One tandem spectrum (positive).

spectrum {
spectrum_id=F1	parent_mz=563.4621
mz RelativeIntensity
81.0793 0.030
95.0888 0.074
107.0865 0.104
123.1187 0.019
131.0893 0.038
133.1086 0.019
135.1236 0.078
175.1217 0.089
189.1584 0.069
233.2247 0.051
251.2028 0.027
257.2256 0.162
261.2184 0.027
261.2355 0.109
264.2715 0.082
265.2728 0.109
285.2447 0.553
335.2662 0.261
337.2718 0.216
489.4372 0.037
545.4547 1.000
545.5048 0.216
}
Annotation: Precursor loses H2O to 545.4547. Fragments with one fitting formula: 107.0865 C8H11+. Ranked ion formulas (unconfirmed): C30H63N2O7+ (score 0.84, explains 60%). If right, neutral C30H62N2O7, [M+H]+. Elutes at 6.7 min.

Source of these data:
Species named by the depositors: Homo sapiens/Rattus norvegicus
This injection: method: QTOF positive mode
Dataset: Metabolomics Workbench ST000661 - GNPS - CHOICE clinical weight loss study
